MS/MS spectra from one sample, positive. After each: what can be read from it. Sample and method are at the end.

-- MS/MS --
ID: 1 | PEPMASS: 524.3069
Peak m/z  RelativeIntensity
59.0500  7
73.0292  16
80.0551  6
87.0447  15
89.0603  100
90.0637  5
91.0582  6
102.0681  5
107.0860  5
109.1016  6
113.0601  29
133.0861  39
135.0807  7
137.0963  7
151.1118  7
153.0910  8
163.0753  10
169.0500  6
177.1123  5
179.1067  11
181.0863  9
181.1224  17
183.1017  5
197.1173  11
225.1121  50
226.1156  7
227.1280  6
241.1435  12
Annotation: Low-mass fragments fit 137.0963 C9H13O+, 135.0807 C9H11O+, 133.0861 C6H13O3+, 113.0601 C6H9O2+, 109.1016 C8H13+, 89.0603 C4H9O2+, 87.0447 C4H7O2+, 73.0292 C3H5O2+, 59.0500 C3H7O+. Commonly read as 133.0861 (polyethylene glycol unit), 89.0603 (polyethylene glycol unit), though other structures fit. RT 382 s.

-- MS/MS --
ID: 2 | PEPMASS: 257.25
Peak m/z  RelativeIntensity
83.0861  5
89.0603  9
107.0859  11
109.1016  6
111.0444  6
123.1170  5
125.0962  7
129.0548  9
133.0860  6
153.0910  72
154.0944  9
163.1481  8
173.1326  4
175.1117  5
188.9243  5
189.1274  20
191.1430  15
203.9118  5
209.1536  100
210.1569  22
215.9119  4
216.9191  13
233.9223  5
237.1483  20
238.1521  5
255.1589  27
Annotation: Low-mass fragments fit 89.0603 C4H9O2+. RT 382 s.

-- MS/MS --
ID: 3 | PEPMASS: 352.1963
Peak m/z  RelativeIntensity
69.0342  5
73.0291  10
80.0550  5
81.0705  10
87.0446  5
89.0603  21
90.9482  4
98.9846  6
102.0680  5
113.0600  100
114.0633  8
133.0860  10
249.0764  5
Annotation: Low-mass fragments fit 113.0600 C6H9O2+, 89.0603 C4H9O2+, 81.0705 C6H9+, 73.0291 C3H5O2+, 69.0342 C4H5O+. Commonly read as 89.0603 (polyethylene glycol unit), though other structures fit. RT 390 s.

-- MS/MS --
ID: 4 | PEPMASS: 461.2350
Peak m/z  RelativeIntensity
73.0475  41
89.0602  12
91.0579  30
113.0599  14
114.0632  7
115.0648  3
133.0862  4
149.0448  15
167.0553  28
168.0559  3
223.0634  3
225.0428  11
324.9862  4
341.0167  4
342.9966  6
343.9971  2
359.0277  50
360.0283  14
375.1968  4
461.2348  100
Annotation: Low-mass fragments fit 133.0862 C6H13O3+, 113.0599 C6H9O2+, 89.0602 C4H9O2+. Commonly read as 89.0602 (polyethylene glycol unit), though other structures fit. RT 388 s.

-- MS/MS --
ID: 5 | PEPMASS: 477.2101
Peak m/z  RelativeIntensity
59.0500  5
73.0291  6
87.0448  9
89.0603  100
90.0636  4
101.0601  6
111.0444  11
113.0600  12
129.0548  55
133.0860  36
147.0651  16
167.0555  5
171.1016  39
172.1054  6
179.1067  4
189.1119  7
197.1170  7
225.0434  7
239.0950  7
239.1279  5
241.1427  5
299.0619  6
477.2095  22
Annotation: Low-mass fragments fit 129.0548 C6H9O3+, 113.0600 C6H9O2+, 111.0444 C6H7O2+, 101.0601 C5H9O2+, 89.0603 C4H9O2+, 87.0448 C4H7O2+, 73.0291 C3H5O2+. Commonly read as 89.0603 (polyethylene glycol unit), though other structures fit. RT 387 s.

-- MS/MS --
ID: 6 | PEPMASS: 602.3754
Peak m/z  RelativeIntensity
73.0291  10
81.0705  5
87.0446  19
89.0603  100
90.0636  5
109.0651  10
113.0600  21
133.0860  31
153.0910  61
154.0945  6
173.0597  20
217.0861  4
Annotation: Low-mass fragments fit 113.0600 C6H9O2+, 109.0651 C7H9O+, 89.0603 C4H9O2+, 87.0446 C4H7O2+, 73.0291 C3H5O2+. Commonly read as 89.0603 (polyethylene glycol unit), though other structures fit. RT 385 s.

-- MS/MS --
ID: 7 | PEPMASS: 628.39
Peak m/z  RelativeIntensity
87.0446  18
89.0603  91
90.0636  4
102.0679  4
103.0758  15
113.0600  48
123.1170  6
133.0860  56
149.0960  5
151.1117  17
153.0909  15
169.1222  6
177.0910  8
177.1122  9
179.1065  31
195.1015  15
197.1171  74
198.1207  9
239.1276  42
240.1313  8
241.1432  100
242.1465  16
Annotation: Low-mass fragments fit 123.1170 C9H15+, 113.0600 C6H9O2+, 103.0758 C5H11O2+, 89.0603 C4H9O2+, 87.0446 C4H7O2+. Commonly read as 89.0603 (polyethylene glycol unit), though other structures fit. RT 391 s.

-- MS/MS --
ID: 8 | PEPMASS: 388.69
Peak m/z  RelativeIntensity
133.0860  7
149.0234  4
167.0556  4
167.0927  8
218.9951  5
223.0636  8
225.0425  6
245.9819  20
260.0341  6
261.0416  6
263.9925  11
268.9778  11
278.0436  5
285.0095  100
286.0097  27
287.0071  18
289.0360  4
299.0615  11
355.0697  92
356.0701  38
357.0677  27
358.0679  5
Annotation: Likely siloxane background ion. RT 382 s.

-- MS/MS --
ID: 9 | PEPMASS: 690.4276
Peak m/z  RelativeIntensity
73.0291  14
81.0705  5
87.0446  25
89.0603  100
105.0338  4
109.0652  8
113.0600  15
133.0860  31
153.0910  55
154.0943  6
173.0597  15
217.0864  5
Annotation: Low-mass fragments fit 113.0600 C6H9O2+, 109.0652 C7H9O+, 89.0603 C4H9O2+, 87.0446 C4H7O2+, 73.0291 C3H5O2+. Commonly read as 89.0603 (polyethylene glycol unit), though other structures fit. RT 385 s.

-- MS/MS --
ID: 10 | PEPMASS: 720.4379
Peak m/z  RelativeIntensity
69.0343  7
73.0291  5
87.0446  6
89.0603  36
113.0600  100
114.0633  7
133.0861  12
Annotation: Low-mass fragments fit 113.0600 C6H9O2+, 89.0603 C4H9O2+, 87.0446 C4H7O2+, 69.0343 C4H5O+. Commonly read as 89.0603 (polyethylene glycol unit), though other structures fit. RT 391 s.

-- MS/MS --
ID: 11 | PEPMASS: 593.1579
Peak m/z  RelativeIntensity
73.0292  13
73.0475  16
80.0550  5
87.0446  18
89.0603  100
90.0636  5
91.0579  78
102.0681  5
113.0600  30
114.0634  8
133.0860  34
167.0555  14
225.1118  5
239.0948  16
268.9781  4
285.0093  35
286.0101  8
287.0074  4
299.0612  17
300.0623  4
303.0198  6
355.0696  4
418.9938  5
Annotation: Low-mass fragments fit 113.0600 C6H9O2+, 89.0603 C4H9O2+, 87.0446 C4H7O2+, 73.0292 C3H5O2+. Commonly read as 89.0603 (polyethylene glycol unit), though other structures fit. RT 390 s.

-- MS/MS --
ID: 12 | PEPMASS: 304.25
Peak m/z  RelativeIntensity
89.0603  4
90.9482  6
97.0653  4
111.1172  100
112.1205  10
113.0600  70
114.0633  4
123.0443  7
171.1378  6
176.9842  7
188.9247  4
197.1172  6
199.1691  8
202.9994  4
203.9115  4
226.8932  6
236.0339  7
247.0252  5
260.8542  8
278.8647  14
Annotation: Low-mass fragments fit 111.1172 C8H15+. RT 392 s.

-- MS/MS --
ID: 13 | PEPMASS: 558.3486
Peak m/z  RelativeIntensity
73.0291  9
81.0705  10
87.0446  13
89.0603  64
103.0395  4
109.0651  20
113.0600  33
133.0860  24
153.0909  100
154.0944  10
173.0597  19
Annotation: Low-mass fragments fit 113.0600 C6H9O2+, 109.0651 C7H9O+, 89.0603 C4H9O2+, 87.0446 C4H7O2+, 81.0705 C6H9+, 73.0291 C3H5O2+. Commonly read as 89.0603 (polyethylene glycol unit), though other structures fit. RT 389 s.

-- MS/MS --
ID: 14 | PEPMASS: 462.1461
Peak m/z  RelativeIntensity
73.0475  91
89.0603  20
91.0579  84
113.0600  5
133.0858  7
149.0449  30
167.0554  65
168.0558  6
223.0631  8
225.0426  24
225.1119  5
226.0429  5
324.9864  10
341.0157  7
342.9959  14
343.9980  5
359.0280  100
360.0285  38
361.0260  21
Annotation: Likely siloxane background ion. RT 384 s.

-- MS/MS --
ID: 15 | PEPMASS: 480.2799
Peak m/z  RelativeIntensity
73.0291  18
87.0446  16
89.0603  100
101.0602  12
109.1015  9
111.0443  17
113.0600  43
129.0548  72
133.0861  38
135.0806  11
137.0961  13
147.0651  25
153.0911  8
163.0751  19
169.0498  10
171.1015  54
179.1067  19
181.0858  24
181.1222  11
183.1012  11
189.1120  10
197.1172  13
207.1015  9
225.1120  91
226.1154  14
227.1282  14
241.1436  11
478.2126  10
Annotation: Low-mass fragments fit 133.0861 C6H13O3+, 129.0548 C6H9O3+, 113.0600 C6H9O2+, 111.0443 C6H7O2+, 109.1015 C8H13+, 101.0602 C5H9O2+, 89.0603 C4H9O2+, 87.0446 C4H7O2+, 73.0291 C3H5O2+. Commonly read as 133.0861 (polyethylene glycol unit), 89.0603 (polyethylene glycol unit), though other structures fit. RT 389 s.

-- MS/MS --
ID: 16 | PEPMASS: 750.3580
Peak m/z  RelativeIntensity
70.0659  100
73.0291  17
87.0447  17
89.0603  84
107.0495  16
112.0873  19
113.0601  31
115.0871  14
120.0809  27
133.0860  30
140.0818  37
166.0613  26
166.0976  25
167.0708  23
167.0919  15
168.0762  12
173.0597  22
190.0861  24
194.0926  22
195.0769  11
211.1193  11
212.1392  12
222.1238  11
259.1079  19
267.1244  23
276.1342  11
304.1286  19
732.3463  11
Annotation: Low-mass fragments fit 166.0976 C8H12N3O+, 166.0613 C7H8N3O2+, 120.0809 C8H10N+, 115.0871 C5H11N2O+, 113.0601 C6H9O2+, 112.0873 C5H10N3+, 107.0495 C7H7O+, 89.0603 C4H9O2+, 87.0447 C4H7O2+, 73.0291 C3H5O2+, 70.0659 C4H8N+. Commonly read as 120.0809 (phenylalanine immonium), 89.0603 (polyethylene glycol unit), 70.0659 (proline immonium), though other structures fit. RT 391 s.

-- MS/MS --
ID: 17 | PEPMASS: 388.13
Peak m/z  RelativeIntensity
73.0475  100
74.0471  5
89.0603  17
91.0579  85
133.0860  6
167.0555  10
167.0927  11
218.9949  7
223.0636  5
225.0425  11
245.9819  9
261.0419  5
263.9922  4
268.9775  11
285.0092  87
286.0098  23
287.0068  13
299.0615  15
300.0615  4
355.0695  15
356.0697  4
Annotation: Likely siloxane background ion. RT 388 s.

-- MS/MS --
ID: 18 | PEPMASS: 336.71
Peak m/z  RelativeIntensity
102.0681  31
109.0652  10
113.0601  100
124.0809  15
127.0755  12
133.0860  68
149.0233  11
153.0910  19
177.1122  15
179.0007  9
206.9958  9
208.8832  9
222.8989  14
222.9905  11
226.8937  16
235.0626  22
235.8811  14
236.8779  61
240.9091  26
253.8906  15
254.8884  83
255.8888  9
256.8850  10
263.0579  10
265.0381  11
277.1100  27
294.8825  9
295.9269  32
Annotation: Low-mass fragments fit 127.0755 C7H11O2+, 113.0601 C6H9O2+, 109.0652 C7H9O+. RT 391 s.

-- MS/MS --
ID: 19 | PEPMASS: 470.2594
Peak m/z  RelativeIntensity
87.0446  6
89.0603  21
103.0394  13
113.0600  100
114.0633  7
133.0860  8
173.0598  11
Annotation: Low-mass fragments fit 113.0600 C6H9O2+, 103.0394 C4H7O3+, 89.0603 C4H9O2+, 87.0446 C4H7O2+. Commonly read as 89.0603 (polyethylene glycol unit), though other structures fit. RT 387 s.

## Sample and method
Organism: Theonella swinhoei
Acquired on: Q Exactive
Preparation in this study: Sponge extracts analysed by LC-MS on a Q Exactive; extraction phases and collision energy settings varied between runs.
Data set: Theonella swinhoei (white chemotype)
